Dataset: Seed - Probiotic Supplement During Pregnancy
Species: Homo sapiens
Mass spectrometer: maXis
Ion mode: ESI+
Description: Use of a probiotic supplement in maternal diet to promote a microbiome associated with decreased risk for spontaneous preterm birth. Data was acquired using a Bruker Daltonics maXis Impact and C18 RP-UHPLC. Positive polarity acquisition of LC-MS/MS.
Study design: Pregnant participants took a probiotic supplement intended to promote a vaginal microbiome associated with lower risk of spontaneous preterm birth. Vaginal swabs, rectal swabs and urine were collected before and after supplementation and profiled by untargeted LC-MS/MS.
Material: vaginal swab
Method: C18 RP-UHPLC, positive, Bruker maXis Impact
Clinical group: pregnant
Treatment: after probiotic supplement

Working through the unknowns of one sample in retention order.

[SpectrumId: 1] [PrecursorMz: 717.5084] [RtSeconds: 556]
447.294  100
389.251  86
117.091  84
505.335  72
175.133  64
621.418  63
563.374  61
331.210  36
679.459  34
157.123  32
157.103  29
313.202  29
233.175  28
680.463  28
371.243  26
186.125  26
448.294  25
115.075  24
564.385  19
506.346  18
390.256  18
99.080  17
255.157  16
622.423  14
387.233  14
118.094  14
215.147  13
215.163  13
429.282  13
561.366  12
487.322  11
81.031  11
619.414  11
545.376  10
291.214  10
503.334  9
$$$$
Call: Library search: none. Formula candidates: C39H74O9P+, score 0.37; C46H69O6+, score 0.22.

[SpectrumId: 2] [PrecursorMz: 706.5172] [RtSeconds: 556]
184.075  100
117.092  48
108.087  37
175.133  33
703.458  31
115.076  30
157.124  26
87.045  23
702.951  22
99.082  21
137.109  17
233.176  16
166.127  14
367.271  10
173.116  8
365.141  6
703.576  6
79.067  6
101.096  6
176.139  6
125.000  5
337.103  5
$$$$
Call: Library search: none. No formula scored well. By mass alone: 157.124 C9H17O2+, 137.109 C8H13N2+, 87.045 C4H7O2+.

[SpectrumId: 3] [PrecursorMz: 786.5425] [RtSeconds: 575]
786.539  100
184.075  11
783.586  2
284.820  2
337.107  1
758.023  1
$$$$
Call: Tentative composition C44H78NNaO7P+. Another ion of the same compound would help confirm this.

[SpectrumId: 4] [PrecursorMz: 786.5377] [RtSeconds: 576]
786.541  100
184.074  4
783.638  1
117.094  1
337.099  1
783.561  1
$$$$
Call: Tentative composition C44H78NNaO7P+. Another ion of the same compound would help confirm this.

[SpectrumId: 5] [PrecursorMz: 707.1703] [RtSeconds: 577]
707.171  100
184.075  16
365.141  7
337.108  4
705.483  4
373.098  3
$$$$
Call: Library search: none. Formula candidates: C28H35O21+, score 0.13.

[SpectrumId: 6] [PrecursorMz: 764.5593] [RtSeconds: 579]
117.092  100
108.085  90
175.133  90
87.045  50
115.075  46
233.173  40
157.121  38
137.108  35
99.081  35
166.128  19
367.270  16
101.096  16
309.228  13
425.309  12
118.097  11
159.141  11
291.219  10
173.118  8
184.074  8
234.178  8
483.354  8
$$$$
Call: Tentative composition C44H79NO7P+. A better scan would help confirm this.
Fragment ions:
425.309: C28H41O3+
233.173: C12H25O4+
184.074: C5H15NO4P+
175.133: C9H19O3+
173.118: C9H17O3+
157.121: C9H17O2+
117.092: C6H13O2+
115.075: C6H11O2+
101.096: C6H13O+
99.081: C6H11O+
87.045: C4H7O2+

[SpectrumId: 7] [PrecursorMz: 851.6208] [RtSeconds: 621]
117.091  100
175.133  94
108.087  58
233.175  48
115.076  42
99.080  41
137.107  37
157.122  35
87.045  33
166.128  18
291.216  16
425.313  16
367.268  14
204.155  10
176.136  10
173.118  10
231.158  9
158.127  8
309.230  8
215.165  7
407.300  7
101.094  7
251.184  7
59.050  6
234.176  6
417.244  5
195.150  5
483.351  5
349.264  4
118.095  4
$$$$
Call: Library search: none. No formula scored well. By mass alone: 87.045 C4H7O2+, 59.050 C3H7O+.

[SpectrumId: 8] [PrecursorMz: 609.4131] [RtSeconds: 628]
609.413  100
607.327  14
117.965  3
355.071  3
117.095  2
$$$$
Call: Likely siloxane background ion. A better scan would help confirm this.

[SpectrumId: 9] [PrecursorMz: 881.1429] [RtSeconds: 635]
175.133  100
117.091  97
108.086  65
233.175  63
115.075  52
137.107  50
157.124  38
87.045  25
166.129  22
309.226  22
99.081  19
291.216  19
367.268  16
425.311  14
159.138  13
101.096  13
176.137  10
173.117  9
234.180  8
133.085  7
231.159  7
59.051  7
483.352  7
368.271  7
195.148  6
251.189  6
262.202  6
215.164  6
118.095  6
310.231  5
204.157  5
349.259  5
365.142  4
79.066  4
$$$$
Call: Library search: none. No formula scored well. By mass alone: 87.045 C4H7O2+, 59.051 C3H7O+.

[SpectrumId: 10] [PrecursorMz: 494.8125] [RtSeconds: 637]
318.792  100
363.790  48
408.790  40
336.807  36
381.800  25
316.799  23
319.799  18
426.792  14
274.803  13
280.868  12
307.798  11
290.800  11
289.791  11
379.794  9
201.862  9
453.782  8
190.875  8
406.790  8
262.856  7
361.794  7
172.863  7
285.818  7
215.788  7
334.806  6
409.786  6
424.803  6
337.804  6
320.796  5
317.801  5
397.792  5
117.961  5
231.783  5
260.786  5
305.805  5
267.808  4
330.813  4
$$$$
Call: Likely inorganic or metal-containing ion.

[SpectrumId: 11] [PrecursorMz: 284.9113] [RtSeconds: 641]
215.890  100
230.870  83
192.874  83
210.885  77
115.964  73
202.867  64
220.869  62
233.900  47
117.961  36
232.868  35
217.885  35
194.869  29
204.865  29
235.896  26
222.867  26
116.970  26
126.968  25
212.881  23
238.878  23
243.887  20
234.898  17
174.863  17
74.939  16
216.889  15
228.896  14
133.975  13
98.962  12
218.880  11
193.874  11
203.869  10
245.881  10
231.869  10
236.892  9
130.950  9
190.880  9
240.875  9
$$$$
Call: Likely inorganic or metal-containing ion.

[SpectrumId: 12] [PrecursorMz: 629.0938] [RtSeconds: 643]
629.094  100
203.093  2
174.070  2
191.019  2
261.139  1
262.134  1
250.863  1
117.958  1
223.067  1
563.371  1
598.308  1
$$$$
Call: Likely siloxane background ion. A better scan would help confirm this.

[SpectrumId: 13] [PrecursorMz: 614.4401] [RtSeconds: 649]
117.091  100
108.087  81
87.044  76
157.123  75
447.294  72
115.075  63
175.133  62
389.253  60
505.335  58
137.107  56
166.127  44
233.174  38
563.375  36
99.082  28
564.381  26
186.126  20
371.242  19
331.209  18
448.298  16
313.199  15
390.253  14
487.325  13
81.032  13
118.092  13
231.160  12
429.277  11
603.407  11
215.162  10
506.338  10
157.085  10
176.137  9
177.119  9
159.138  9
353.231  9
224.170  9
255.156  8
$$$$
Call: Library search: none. No formula scored well. By mass alone: 99.082 C6H11O+, 87.044 C4H7O2+.

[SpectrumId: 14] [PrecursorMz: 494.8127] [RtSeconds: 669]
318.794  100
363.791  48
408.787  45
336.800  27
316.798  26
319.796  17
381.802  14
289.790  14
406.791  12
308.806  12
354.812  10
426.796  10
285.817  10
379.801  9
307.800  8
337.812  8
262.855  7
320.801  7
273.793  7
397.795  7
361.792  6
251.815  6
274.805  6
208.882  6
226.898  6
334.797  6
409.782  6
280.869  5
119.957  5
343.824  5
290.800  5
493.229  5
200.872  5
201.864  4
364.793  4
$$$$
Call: Likely inorganic or metal-containing ion.

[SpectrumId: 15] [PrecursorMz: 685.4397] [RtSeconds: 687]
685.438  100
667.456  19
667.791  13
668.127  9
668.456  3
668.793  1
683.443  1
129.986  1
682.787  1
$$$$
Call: The ion is C42H63NaO4P+. Another ion of the same compound would help confirm this.

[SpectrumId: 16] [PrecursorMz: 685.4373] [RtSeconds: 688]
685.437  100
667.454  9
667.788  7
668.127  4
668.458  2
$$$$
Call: Tentative composition C42H63NaO4P+. Another ion of the same compound would help confirm this.
